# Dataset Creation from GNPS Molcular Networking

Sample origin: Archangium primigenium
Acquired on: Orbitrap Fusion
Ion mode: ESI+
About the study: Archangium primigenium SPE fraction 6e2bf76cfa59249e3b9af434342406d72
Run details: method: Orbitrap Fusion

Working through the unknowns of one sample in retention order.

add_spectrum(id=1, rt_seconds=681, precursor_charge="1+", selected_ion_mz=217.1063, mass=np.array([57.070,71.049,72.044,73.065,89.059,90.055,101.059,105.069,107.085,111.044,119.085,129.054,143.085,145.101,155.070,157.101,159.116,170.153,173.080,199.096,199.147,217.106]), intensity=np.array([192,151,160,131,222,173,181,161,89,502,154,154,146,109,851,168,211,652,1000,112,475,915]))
Precursor loses H2O to 199.096, C6H10O4 to 71.049. Tentative composition C10H17O5+.
Possible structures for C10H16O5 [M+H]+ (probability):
  10% Lactone G (AA-DEG), O=C1CCCCC(=O)OCCOCCO1
  90% other

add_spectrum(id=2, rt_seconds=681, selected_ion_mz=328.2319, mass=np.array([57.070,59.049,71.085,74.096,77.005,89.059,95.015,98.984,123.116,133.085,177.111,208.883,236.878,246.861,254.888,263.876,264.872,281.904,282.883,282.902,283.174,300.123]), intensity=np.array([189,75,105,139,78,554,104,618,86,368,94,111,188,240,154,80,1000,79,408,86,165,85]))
Precursor loses C2H7N to 283.174. Tentative composition C14H34NO7+. Much of the strong signal is not assigned to this ion.

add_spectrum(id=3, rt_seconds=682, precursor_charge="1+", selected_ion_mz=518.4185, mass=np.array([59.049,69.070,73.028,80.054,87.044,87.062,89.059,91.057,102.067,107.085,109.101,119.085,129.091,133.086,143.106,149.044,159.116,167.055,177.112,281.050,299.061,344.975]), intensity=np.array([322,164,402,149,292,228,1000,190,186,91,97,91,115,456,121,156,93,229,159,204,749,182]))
Low-mass fragments fit 89.059 C4H9O2+, 87.044 C4H7O2+, 73.028 C3H5O2+, 69.070 C5H9+, 59.049 C3H7O+. Commonly read as 89.059 (polyethylene glycol unit), though other structures fit. Formula: undetermined. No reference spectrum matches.

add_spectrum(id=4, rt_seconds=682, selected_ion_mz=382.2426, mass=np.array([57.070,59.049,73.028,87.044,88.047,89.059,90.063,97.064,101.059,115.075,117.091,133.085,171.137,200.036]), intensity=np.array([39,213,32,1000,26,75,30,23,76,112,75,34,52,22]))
Composition C17H36NO8+; not identified further. This scan alone may not settle the call.

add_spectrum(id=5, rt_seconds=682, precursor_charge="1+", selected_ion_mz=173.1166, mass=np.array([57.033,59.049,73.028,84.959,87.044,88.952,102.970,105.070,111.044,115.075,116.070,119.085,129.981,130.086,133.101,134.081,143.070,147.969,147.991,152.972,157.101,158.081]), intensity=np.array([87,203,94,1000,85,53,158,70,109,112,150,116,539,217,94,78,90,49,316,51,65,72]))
Precursor loses 3 H2O to 119.085. Tentative composition C9H17O3+. Much of the strong signal is not assigned to this ion.

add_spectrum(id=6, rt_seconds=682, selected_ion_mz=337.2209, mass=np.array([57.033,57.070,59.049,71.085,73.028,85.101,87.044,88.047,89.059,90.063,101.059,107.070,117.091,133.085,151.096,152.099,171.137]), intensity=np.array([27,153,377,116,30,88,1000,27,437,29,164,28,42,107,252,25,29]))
C16H33O7+; most likely C16H32O7 as [M+H]+. No structure assigned.

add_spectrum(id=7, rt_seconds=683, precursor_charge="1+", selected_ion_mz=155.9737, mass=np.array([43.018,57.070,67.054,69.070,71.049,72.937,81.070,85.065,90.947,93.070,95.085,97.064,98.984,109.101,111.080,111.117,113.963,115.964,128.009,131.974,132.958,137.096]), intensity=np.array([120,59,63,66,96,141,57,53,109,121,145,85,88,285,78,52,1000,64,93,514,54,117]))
Probably not a sample metabolite as such: iron adduct ion, FeC4H6NO2+.

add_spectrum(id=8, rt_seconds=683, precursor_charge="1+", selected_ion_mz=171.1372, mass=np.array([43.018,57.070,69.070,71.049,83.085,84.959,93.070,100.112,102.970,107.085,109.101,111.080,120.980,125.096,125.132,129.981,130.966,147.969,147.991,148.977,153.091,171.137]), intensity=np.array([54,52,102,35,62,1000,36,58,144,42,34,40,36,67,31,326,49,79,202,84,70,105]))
C10H19O2+; most likely C10H18O2 as [M+H]+. No structure assigned. Much of the strong signal is not assigned to this ion.

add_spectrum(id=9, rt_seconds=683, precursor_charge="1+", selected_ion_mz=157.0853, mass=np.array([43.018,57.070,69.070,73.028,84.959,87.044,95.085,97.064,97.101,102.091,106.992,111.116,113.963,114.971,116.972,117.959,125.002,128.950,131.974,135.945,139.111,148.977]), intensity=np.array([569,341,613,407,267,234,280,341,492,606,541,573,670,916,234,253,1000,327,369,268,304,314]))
Precursor loses C2H4O2 to 97.064. C8H13O3+; most likely C8H12O3 as [M+H]+. No structure assigned. Much of the strong signal is not assigned to this ion.

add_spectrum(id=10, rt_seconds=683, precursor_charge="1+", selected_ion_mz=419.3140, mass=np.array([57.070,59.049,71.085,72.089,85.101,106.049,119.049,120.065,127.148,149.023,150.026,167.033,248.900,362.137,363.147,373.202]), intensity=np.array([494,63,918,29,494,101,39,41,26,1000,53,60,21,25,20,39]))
Low-mass fragments fit 85.101 C6H13+, 71.085 C5H11+, 59.049 C3H7O+, 57.070 C4H9+. Candidate ion formulas, none certain: C26H43O4+ 0.66. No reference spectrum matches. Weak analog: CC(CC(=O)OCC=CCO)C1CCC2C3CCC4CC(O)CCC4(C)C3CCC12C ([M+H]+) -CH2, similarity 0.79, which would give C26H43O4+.

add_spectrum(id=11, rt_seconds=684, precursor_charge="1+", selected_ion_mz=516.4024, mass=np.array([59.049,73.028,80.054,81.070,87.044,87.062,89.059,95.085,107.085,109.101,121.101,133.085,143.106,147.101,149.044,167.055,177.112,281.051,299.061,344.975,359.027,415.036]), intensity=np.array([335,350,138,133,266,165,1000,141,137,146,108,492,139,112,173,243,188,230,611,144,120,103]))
Low-mass fragments fit 109.101 C8H13+, 89.059 C4H9O2+, 87.044 C4H7O2+, 73.028 C3H5O2+, 59.049 C3H7O+. Commonly read as 89.059 (polyethylene glycol unit), though other structures fit. Formula: undetermined. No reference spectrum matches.

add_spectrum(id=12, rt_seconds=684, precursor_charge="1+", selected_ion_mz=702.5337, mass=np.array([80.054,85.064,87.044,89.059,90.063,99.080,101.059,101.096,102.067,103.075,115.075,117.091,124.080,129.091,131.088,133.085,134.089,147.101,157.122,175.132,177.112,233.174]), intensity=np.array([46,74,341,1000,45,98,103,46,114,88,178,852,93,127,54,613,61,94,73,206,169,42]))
C35H76NO12+; most likely C35H72O12 as [M+NH4]+. No structure assigned.

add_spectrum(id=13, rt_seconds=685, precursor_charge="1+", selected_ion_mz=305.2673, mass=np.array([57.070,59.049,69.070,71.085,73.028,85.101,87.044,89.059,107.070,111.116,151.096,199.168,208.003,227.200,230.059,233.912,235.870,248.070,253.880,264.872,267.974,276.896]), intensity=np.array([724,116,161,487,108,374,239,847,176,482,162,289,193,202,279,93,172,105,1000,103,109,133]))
C17H37O4+; most likely C17H36O4 as [M+H]+. No structure assigned.
Possible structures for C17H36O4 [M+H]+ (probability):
  16% 2-[2-(2-undecoxyethoxy)ethoxy]ethanol, CCCCCCCCCCCOCCOCCOCCO
  84% other

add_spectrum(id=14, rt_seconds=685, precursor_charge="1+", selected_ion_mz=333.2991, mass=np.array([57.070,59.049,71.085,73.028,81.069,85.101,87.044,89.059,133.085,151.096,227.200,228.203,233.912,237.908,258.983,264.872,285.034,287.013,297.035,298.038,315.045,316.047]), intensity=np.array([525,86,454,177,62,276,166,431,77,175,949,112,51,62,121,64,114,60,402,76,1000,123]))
Tentative composition C19H41O4+. Much of the strong signal is not assigned to this ion.

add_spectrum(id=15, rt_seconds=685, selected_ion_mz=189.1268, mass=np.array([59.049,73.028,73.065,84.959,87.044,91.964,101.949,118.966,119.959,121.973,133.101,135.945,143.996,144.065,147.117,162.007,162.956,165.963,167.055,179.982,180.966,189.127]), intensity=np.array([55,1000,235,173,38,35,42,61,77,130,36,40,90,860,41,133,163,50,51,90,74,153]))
Tentative composition C13H17O+. This spectrum alone may not be enough to confirm it. Much of the strong signal is not assigned to this ion.

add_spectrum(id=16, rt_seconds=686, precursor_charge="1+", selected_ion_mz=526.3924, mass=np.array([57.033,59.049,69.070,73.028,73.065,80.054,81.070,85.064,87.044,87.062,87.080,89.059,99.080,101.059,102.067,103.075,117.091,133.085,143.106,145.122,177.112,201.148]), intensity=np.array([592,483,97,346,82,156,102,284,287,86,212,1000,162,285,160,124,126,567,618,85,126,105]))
C26H56NO9+; most likely C26H52O9 as [M+NH4]+. No structure assigned.

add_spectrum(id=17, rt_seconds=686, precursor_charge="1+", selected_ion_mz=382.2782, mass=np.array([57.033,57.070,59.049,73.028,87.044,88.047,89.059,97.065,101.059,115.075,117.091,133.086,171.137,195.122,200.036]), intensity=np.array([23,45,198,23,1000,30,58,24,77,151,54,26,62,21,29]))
C18H40NO7+; most likely C18H36O7 as [M+NH4]+. No structure assigned.

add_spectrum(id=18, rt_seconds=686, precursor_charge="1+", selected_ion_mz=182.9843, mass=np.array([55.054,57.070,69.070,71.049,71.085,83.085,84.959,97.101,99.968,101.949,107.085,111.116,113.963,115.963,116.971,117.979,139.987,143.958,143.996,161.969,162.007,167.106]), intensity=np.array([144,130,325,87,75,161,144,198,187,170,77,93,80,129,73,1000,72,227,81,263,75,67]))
Formula: undetermined. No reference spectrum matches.

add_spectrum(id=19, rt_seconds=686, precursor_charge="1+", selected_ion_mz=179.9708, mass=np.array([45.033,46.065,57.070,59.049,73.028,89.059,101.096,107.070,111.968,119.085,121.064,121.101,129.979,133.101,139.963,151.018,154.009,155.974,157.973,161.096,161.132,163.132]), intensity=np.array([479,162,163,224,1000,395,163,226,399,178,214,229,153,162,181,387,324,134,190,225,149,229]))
Formula: undetermined. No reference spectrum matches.

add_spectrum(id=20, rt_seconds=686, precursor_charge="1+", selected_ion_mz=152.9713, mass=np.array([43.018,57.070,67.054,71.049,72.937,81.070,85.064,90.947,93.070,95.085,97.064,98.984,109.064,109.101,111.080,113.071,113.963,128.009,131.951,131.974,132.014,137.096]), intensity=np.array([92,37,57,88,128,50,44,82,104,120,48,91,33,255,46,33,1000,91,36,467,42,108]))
Probably not a sample metabolite as such: iron adduct ion, FeC2H6N2ONa+.

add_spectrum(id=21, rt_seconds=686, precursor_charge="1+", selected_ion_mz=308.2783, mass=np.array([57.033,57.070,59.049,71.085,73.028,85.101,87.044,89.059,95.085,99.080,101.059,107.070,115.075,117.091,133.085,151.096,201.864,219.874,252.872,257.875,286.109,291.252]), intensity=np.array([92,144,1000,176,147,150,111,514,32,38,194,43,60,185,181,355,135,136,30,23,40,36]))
[M+NH4]+ of C16H34O4; a weak lead is 2-[2-(2-decoxyethoxy)ethoxy]ethanol, CCCCCCCCCCOCCOCCOCCO or something close to it.
Possible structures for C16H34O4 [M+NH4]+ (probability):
  14% 2-[2-(2-decoxyethoxy)ethoxy]ethanol, CCCCCCCCCCOCCOCCOCCO
  86% other

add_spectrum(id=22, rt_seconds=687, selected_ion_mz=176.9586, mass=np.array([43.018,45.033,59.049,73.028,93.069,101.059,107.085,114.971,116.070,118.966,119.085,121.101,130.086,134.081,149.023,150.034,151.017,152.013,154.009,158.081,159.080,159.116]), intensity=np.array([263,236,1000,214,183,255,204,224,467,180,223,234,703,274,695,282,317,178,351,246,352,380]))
Formula: undetermined. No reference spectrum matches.
